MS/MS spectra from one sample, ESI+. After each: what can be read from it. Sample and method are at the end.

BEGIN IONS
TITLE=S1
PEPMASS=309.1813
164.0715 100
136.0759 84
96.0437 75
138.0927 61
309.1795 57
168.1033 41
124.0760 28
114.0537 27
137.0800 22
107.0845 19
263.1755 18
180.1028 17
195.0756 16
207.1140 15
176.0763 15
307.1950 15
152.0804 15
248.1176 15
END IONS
Likely formula C16H24N2O4 ([M+H]+, ion C16H25N2O4+). It comes off at 4.2 min.

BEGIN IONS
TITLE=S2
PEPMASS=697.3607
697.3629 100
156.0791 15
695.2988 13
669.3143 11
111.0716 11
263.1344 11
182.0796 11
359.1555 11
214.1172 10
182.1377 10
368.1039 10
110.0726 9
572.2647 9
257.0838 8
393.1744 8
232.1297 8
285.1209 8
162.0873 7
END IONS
Best ion formula, uncertain: C30H58NaO16+. Another ion of the same compound would help confirm this. It comes off at 4.2 min.

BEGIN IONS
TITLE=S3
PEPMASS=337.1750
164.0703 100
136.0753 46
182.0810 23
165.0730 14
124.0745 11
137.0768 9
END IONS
Best ion formula, uncertain: C17H25N2O5+. (p = 0.54). It comes off at 4.2 min.
Assigned peaks: 182.0810 = C9H12NO3+ (C8H13NO2 lost); 164.0703 = C9H10NO2+ (C8H15NO3 lost); 136.0753 = C8H10NO+; 124.0745 = C7H10NO+

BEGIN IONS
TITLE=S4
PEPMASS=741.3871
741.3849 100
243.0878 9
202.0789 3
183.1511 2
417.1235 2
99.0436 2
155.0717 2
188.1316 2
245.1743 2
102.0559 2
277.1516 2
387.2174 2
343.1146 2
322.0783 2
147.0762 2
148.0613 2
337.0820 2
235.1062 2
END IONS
Best ion formula, uncertain: C36H53N8O9+. A better scan would help confirm this. (p = 0.69). It comes off at 4.3 min.
Candidates for C36H52N8O9 [M+H]+, with the chance of each: CCC(C)C(NC(=O)C1CCCN1C(=O)CNC(=O)C1CCCN1C(=O)C(N)Cc1ccccc1)C(=O)N1CCCC1C(=O)NC(CC(N)=O)C(=O)O (0.43); none of these (0.57)
Assigned peaks: 741.3849 = C36H53N8O9+ precursor; 417.1235 = C16H17N8O6+; 235.1062 = C12H15N2O3+; 155.0717 = C11H9N+•; 148.0613 = C6H6N5+; 147.0762 = C5H11N2O3+; 99.0436 = C5H7O2+

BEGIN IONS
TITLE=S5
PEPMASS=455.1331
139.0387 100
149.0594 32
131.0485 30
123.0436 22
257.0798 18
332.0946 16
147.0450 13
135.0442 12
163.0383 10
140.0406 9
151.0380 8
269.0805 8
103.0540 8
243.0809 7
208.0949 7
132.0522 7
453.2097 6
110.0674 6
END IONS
Best ion formula, uncertain: C24H23O9+. (p = 0.57). It comes off at 4.3 min.
Assigned peaks: 269.0805 = C16H13O4+ (C8H10O5 lost); 257.0798 = C15H13O4+ (C9H10O5 lost); 243.0809 = C18H11O+; 163.0383 = C9H7O3+; 151.0380 = C8H7O3+; 149.0594 = C9H9O2+; 139.0387 = C7H7O3+; 135.0442 = C8H7O2+; 131.0485 = C9H7O+; 123.0436 = C7H7O2+; 103.0540 = C8H7+

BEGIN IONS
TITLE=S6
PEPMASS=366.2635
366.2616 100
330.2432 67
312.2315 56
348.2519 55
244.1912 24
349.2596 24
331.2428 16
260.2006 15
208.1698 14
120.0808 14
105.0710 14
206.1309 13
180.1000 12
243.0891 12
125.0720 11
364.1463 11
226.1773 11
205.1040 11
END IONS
Likely formula C21H35NO4 ([M+H]+, ion C21H36NO4+). (p = 0.82). It comes off at 4.3 min.
Assigned peaks: 366.2616 = C21H36NO4+ precursor; 349.2596 = C21H35NO3+•; 348.2519 = C21H34NO3+ (H2O lost); 330.2432 = C21H32NO2+ (2 H2O lost); 312.2315 = C21H30NO+ (3 H2O lost); 260.2006 = C17H26NO+ (C4H10O3 lost); 244.1912 = C13H26NO3+ (C8H10O lost); 208.1698 = C13H22NO+ (C8H14O3 lost); 180.1000 = C10H14NO2+ (C11H22O2 lost); 120.0808 = C8H10N+

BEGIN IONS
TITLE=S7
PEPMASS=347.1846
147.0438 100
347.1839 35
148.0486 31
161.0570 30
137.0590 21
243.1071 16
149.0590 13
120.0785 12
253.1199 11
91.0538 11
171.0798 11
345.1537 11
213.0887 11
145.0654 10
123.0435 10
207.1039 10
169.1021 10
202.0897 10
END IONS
Likely formula C20H26O5 ([M+H]+, ion C20H27O5+). (p = 0.72). It comes off at 4.3 min.
Candidates for C20H26O5 [M+H]+, with the chance of each: C=C(C)C(=O)OCCCCCCOc1ccc(C=CC(=O)OC)cc1 (0.18); C=CC(=O)OCCCC(C)CCOc1ccc(C=CC(=O)OC)cc1 (0.06); none of these (0.76)
Assigned peaks: 347.1839 = C20H27O5+ precursor; 253.1199 = C17H17O2+ (C3H10O3 lost); 213.0887 = C14H13O2+ (C6H14O3 lost); 171.0798 = C12H11O+ (C8H16O4 lost); 149.0590 = C9H9O2+ (C11H18O3 lost); 147.0438 = C9H7O2+; 137.0590 = C8H9O2+; 123.0435 = C7H7O2+; 91.0538 = C7H7+

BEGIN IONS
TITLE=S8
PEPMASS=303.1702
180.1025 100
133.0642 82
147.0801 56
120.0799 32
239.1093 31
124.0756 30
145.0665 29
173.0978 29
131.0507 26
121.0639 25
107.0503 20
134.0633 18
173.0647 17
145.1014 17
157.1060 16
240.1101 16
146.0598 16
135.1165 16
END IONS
Best ion formula, uncertain: C17H23N2O3+. It comes off at 4.3 min.

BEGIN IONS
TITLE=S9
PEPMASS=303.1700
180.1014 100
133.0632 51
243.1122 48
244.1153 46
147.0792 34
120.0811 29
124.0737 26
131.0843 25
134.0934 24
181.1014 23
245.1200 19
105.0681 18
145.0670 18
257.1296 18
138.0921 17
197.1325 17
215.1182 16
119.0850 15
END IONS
Likely formula C17H22N2O3 ([M+H]+, ion C17H23N2O3+). A better scan would help confirm this. (p = 0.72). It comes off at 4.4 min.
Assigned peaks: 243.1122 = C14H15N2O2+ (C3H8O lost); 215.1182 = C13H15N2O+ (C4H8O2 lost); 197.1325 = C15H17+ (C2H6N2O3 lost); 181.1014 = C14H13+ (C3H10N2O3 lost); 180.1014 = C10H14NO2+ (C7H9NO lost); 147.0792 = C10H11O+ (C7H12N2O2 lost); 133.0632 = C9H9O+ (C8H14N2O2 lost); 131.0843 = C10H11+ (C7H12N2O3 lost); 120.0811 = C8H10N+ (C9H13NO3 lost); 119.0850 = C9H11+ (C8H12N2O3 lost)

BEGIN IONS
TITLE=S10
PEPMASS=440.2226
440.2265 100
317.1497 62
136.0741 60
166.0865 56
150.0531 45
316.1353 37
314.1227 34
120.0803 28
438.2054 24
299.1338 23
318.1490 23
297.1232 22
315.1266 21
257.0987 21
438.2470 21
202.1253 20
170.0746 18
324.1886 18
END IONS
By mass alone: 166.0865 C9H12NO2+, 120.0803 C8H10N+. It comes off at 4.4 min.

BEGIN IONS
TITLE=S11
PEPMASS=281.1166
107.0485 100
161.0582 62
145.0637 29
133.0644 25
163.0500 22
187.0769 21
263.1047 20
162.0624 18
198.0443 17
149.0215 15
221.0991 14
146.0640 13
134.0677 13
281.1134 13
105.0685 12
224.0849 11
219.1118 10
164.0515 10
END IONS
Likely formula C18H16O3 ([M+H]+, ion C18H17O3+). (p = 0.73). It comes off at 4.4 min.
Candidates for C18H16O3 [M+H]+, with the chance of each: 1-(2-hydroxyphenyl)-5-(2-methoxyphenyl)penta-1,4-dien-3-one, COc1ccccc1C=CC(=O)C=Cc1ccccc1O (0.15); 1-(2-hydroxyphenyl)-5-(4-methoxyphenyl)penta-1,4-dien-3-one, COc1ccc(C=CC(=O)C=Cc2ccccc2O)cc1 (0.10); 5-(4-hydroxyphenyl)-3-(4-methoxyphenyl)penta-2,4-dienal, COc1ccc(C(C=Cc2ccc(O)cc2)=CC=O)cc1 (0.04); none of these (0.71)
Assigned peaks: 281.1134 = C18H17O3+ precursor; 263.1047 = C18H15O2+ (H2O lost); 161.0582 = C10H9O2+ (C8H8O lost); 149.0215 = C8H5O3+ (C10H12 lost); 145.0637 = C10H9O+ (C8H8O2 lost); 133.0644 = C9H9O+ (C9H8O2 lost); 107.0485 = C7H7O+ (C11H10O2 lost); 105.0685 = C8H9+ (C10H8O3 lost)

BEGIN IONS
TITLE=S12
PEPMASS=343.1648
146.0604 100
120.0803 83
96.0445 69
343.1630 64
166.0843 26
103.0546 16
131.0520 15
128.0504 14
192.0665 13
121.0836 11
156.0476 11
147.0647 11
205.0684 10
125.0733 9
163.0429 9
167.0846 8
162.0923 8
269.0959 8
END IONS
Likely formula C19H22N2O4 ([M+H]+, ion C19H23N2O4+). (p = 0.89). It comes off at 4.5 min.
Assigned peaks: 343.1630 = C19H23N2O4+ precursor; 192.0665 = C13H8N2+•; 167.0846 = C13H11+ (C6H12N2O4 lost); 166.0843 = C9H12NO2+ (C10H11NO2 lost); 146.0604 = C9H8NO+ (C10H15NO3 lost); 120.0803 = C8H10N+; 103.0546 = C8H7+; 96.0445 = C5H6NO+

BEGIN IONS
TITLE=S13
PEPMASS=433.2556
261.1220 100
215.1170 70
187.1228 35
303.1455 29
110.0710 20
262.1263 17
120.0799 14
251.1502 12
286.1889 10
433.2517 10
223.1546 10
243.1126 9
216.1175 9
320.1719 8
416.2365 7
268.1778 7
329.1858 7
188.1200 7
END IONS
Likely formula C21H32N6O4 ([M+H]+, ion C21H33N6O4+). (p = 0.88). It comes off at 4.6 min.
Assigned peaks: 433.2517 = C21H33N6O4+ precursor; 329.1858 = C19H25N2O3+ (C2H8N4O lost); 286.1889 = C17H24N3O+ (C4H9N3O3 lost); 268.1778 = C17H22N3+ (C4H11N3O4 lost); 261.1220 = C14H17N2O3+ (C7H16N4O lost); 243.1126 = C14H15N2O2+ (C7H18N4O2 lost); 223.1546 = C11H19N4O+; 215.1170 = C13H15N2O+; 187.1228 = C12H15N2+; 120.0799 = C8H10N+; 110.0710 = C5H8N3+

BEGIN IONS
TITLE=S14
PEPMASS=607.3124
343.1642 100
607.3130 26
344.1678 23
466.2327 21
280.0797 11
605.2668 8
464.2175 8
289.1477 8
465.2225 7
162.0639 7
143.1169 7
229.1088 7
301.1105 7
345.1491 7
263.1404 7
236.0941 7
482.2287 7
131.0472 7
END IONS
Best ion formula, uncertain: C33H43N4O7+. (p = 0.79). It comes off at 4.7 min.
Candidates, with the chance of each: COC(=O)C(Cc1ccccc1)NC(=O)C(Cc1ccc(O)cc1)NC(=O)C(Cc1ccccc1)NC(=O)OC(C)(C)C as [M+NH4]+ (0.05); COC(=O)C(Cc1cccc(O)c1)NC(=O)C(Cc1ccccc1)NC(=O)C(Cc1ccccc1)NC(=O)OC(C)(C)C as [M+NH4]+ (0.05); C=CC1=C(C)C(C(O)c2[nH]c(Cc3[nH]c(CC4NC(=O)C(CC)=C4C)c(C)c3CCC(=O)O)c(CCC(=O)O)c2C)NC1=O as [M+H]+ (in silico) (0.04); none of these (0.86)
Assigned peaks: 607.3130 = C33H43N4O7+ precursor; 465.2225 = C28H33O6+ (C5H10N4O lost); 345.1491 = C23H21O3+; 343.1642 = C19H23N2O4+; 289.1477 = C11H21N4O5+; 280.0797 = C13H14NO6+; 143.1169 = C7H15N2O+

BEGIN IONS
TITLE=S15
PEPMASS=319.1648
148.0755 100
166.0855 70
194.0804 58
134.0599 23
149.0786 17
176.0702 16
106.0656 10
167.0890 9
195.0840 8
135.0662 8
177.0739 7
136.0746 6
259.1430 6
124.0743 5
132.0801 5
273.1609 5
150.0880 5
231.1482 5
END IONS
Likely formula C17H22N2O4 ([M+H]+, ion C17H23N2O4+). (p = 0.87). It comes off at 4.8 min.
Assigned peaks: 259.1430 = C15H19N2O2+ (C2H4O2 lost); 231.1482 = C14H19N2O+ (C3H4O3 lost); 194.0804 = C10H12NO3+ (C7H11NO lost); 176.0702 = C10H10NO2+ (C7H13NO2 lost); 166.0855 = C9H12NO2+ (C8H11NO2 lost); 148.0755 = C9H10NO+ (C8H13NO3 lost); 136.0746 = C8H10NO+ (C9H13NO3 lost); 134.0599 = C8H8NO+ (C9H15NO3 lost); 132.0801 = C9H10N+ (C8H13NO4 lost); 124.0743 = C7H10NO+ (C10H13NO3 lost); 106.0656 = C7H8N+

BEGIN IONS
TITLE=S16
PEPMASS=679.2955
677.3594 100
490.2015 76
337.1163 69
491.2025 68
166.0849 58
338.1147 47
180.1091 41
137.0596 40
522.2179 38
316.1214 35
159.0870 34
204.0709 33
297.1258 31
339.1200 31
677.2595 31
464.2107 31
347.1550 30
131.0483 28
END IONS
Best ion formula, uncertain: C35H43N4O10+. A better scan would help confirm this. (p = 0.71). It comes off at 4.9 min.
Candidates for C35H42N4O10 [M+H]+, with the chance of each: Hv-NCC-1, COC(=O)C1C(=O)c2c([nH]c(Cc3[nH]c(C=O)c(C)c3CCO)c2C)C1c1[nH]c(CC2NC(=O)C(C(O)CO)=C2C)c(C)c1CCC(=O)O (0.41); none of these (0.59)
Assigned peaks: 338.1147 = C23H16NO2+; 337.1163 = C19H17N2O4+; 316.1214 = C10H22NO10+; 166.0849 = C9H12NO2+; 159.0870 = C5H11N4O2+; 137.0596 = C8H9O2+; 131.0483 = C9H7O+

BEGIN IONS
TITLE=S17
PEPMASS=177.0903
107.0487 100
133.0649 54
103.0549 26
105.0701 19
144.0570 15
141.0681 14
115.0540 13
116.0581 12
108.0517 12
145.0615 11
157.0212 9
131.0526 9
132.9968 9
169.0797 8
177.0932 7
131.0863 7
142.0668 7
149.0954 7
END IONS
Likely formula C11H12O2 ([M+H]+, ion C11H13O2+). A better scan would help confirm this. (p = 0.72). It comes off at 4.9 min.
Assigned peaks: 149.0954 = C10H13O+ (CO lost); 144.0570 = C10H8O+•; 141.0681 = C11H9+ (2 H2O lost); 133.0649 = C9H9O+ (C2H4O lost); 115.0540 = C9H7+ (C2H6O2 lost); 107.0487 = C7H7O+ (C4H6O lost); 105.0701 = C8H9+ (C3H4O2 lost)

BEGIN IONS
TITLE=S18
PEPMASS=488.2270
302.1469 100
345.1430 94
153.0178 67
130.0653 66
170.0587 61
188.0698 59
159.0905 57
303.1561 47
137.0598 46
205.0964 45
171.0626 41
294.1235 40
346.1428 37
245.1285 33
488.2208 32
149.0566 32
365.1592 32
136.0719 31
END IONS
Best ion formula, uncertain: C27H30N5O4+. (p = 0.58). It comes off at 5.1 min.
Candidates for C27H29N5O4 [M+H]+, with the chance of each: NC(Cc1c[nH]c2ccccc12)C(=O)N1CCCC1C(=O)NC(Cc1c[nH]c2ccccc12)C(=O)O (0.39); none of these (0.61)
Assigned peaks: 365.1592 = C20H21N4O3+ (C7H9NO lost); 346.1428 = C22H20NO3+ (C5H10N4O lost); 302.1469 = C16H20N3O3+ (C11H10N2O lost); 245.1285 = C14H17N2O2+; 205.0964 = C11H13N2O2+; 188.0698 = C11H10NO2+; 171.0626 = C6H9N3O3+•; 170.0587 = C11H8NO+; 159.0905 = C10H11N2+; 153.0178 = C7H5O4+; 149.0566 = C7H7N3O+•; 137.0598 = C8H9O2+; 136.0719 = C3H10N3O3+; 130.0653 = C9H8N+

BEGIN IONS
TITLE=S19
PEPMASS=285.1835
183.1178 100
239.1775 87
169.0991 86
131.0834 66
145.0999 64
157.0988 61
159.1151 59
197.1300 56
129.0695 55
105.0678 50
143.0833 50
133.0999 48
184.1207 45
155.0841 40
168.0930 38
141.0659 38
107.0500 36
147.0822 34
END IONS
The ion is C19H25O2+. A better scan would help confirm this. It comes off at 5.1 min.

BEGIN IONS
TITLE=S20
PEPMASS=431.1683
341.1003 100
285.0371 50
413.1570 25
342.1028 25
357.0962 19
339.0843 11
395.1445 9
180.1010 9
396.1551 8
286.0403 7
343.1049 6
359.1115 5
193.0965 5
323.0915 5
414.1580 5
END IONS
Likely formula C23H26O8 ([M+H]+, ion C23H27O8+). Likely class: Benzopyrans. (p = 0.90). It comes off at 5.1 min.
Assigned peaks: 413.1570 = C23H25O7+ (H2O lost); 395.1445 = C23H23O6+ (2 H2O lost); 359.1115 = C19H19O7+ (C4H8O lost); 357.0962 = C19H17O7+ (C4H10O lost); 341.1003 = C19H17O6+ (C4H10O2 lost); 285.0371 = C15H9O6+ (C8H18O2 lost)

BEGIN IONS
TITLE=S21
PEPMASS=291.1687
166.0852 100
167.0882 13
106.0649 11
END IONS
Best ion formula, uncertain: C16H23N2O3+. Likely class: Benzene and substituted derivatives. (p = 0.64). It comes off at 5.2 min.
Candidates for C16H22N2O3 [M+H]+, with the chance of each: 3-[N-(cyclohexylcarbamoyl)anilino]propanoic acid, O=C(O)CCN(C(=O)NC1CCCCC1)c1ccccc1 (0.07); 3-[N-(cyclopentylmethylcarbamoyl)anilino]propanoic acid, O=C(O)CCN(C(=O)NCC1CCCC1)c1ccccc1 (0.04); none of these (0.89)
Assigned peaks: 166.0852 = C9H12NO2+ (C7H11NO lost); 106.0649 = C7H8N+ (C9H15NO3 lost)

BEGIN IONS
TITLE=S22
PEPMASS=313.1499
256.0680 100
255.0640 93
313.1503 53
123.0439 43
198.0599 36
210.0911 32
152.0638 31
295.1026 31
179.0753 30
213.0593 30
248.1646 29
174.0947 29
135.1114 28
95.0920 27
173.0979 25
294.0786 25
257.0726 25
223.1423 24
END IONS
Best ion formula, uncertain: C16H22N2NaO3+. Another ion of the same compound would help confirm this. Some main peaks are unassigned, so the spectrum may be mixed. It comes off at 5.2 min.

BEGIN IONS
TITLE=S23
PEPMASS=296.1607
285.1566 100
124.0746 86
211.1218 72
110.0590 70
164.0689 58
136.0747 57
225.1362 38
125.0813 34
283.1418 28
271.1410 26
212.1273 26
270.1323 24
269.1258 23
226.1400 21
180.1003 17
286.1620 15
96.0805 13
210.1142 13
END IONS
By mass alone: 96.0805 C6H10N+. It comes off at 5.3 min.

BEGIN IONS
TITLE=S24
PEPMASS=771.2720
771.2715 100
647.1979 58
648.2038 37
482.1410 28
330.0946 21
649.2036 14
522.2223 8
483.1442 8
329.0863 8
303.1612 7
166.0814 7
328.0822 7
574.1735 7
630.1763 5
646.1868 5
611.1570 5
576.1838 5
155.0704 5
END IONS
By mass alone: 155.0704 C8H11O3+. It comes off at 5.5 min.

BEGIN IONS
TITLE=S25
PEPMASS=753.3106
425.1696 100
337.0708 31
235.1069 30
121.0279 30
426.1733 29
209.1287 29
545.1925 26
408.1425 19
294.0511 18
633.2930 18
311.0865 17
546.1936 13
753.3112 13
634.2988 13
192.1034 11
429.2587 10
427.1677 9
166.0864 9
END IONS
No confident match or formula. It comes off at 5.5 min.

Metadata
The study covers: Homo sapiens, Rattus norvegicus
Mass spectrometer: maXis
Preparation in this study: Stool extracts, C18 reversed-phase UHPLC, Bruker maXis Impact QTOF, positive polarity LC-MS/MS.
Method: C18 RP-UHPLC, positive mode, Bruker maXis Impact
Material: stool
Dataset: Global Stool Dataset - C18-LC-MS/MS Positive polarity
Tags: Stool
Accession: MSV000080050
